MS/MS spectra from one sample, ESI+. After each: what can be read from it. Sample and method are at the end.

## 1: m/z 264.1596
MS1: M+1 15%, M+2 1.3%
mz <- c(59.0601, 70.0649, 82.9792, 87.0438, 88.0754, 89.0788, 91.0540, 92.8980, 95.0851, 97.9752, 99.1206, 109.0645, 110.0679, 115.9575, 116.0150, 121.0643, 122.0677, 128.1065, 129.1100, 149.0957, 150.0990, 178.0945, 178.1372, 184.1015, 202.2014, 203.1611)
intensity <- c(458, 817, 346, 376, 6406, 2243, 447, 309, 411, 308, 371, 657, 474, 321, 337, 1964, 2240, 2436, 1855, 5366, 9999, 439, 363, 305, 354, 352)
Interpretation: Likely formula C15H21NO3 ([M+H]+, ion C15H22NO3+). Some main peaks are unassigned, so the spectrum may be mixed. RT 636 s. CE 35.

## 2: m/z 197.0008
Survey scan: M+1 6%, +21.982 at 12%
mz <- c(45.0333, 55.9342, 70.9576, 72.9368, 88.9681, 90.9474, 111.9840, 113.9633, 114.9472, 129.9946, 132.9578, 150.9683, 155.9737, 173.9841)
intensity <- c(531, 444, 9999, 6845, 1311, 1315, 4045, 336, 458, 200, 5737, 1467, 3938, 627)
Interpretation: Reads as inorganic or metal-containing ion. (p = 0.80). RT 634 s. CE 35.

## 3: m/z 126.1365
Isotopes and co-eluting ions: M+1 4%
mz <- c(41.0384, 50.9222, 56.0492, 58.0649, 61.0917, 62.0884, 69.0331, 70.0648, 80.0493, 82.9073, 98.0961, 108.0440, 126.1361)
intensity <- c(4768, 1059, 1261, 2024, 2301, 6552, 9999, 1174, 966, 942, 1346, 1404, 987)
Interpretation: Unknown. RT 637 s. CE 35.

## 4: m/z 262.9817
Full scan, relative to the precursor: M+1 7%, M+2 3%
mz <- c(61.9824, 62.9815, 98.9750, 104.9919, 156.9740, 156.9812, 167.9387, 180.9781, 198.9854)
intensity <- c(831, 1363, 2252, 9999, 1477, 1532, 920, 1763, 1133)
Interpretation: Reads as inorganic or metal-containing ion. A better scan would help confirm this. (p = 0.78). RT 637 s. CE 35.

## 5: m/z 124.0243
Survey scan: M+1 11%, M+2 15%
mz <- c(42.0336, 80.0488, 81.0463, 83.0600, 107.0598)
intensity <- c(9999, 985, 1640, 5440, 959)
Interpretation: No confident match or formula. RT 638 s. CE 35.

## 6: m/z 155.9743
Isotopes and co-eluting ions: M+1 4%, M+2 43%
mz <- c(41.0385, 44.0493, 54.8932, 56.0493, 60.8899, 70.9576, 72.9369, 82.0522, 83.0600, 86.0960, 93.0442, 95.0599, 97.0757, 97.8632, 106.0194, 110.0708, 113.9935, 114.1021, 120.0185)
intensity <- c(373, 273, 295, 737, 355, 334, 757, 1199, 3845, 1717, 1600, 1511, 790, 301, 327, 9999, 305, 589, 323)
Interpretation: Unassigned. RT 637 s. CE 35.

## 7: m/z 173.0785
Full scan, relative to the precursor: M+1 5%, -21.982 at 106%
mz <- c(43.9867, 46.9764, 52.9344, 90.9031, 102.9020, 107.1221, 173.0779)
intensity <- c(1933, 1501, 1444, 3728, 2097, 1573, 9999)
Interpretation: Best ion formula, uncertain: C6H14NaO4+. A better scan would help confirm this. Some main peaks are unassigned, so the spectrum may be mixed. RT 634 s. CE 35.

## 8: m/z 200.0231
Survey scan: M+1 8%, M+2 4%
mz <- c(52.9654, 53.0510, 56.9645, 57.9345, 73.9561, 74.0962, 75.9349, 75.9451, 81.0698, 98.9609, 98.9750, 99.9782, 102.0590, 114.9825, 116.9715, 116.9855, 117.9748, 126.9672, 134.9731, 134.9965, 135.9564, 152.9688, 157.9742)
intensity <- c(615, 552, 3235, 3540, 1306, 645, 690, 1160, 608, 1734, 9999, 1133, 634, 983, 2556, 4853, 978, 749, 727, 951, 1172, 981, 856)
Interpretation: Reads as inorganic or metal-containing ion. (p = 0.80). RT 635 s. CE 35.

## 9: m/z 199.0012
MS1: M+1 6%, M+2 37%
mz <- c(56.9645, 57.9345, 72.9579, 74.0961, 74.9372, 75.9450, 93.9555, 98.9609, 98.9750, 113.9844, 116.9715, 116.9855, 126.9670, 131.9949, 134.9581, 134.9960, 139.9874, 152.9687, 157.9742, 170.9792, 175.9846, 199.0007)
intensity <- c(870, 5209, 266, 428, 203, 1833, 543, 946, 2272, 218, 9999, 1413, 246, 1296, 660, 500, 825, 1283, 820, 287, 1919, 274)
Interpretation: Reads as inorganic or metal-containing ion. (p = 0.80). RT 636 s. CE 35.

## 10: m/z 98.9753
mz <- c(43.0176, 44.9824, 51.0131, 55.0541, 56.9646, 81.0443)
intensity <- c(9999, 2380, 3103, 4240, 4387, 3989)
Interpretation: Neutral losses: C2H2O to 56.9646. RT 638 s. CE 35.

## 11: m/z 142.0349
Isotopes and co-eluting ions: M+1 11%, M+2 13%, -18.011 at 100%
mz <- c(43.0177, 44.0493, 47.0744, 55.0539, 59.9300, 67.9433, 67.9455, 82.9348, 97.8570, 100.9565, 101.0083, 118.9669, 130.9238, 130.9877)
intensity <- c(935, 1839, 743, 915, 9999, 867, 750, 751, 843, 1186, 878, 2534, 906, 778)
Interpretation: No confident match or formula. RT 635 s. CE 35.

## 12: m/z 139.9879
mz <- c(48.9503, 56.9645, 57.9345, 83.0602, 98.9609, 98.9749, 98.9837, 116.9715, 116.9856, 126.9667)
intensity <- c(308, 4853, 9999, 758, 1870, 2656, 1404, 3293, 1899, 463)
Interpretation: Reads as inorganic or metal-containing ion. (p = 0.80) The spectrum may be mixed. RT 635 s. CE 35.

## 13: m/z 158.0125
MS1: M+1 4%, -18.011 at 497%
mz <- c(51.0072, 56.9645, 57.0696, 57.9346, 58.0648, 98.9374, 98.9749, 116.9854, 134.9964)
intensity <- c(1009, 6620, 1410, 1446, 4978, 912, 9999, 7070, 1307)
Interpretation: Reads as inorganic or metal-containing ion. (p = 0.80). RT 637 s. CE 35.

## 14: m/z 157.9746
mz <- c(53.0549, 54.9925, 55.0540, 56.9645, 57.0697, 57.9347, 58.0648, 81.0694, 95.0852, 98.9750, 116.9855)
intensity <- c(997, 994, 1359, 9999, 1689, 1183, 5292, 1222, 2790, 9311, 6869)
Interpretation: Reads as inorganic or metal-containing ion. (p = 0.80) The spectrum may be mixed. RT 637 s. CE 35.

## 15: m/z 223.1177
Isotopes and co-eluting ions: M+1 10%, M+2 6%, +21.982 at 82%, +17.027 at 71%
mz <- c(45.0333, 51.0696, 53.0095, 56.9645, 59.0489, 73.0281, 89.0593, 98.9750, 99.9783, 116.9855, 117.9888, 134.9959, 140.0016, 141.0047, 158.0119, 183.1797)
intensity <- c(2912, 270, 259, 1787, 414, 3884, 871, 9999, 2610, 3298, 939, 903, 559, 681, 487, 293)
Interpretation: Best ion formula, uncertain: C9H19O6+. Some main peaks are unassigned, so the spectrum may be mixed. RT 635 s. CE 35.

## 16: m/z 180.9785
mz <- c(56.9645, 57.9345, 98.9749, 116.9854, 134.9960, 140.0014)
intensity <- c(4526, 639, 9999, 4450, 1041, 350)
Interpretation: Reads as inorganic or metal-containing ion. (p = 0.80) The spectrum may be mixed. RT 635 s. CE 35.

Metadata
Source: Homo sapiens
Instrument: Thermo Orbitrap Fusion Lumos Tribrid
Sample: material: bone marrow serum; method: HILIC positive; treatment: CD19 CAR T cell therapy; clinical group: leukemia, long-term responder to CD19 CAR T therapy; time: day 28 after CAR T infusion; outcome: Long-term responders
Data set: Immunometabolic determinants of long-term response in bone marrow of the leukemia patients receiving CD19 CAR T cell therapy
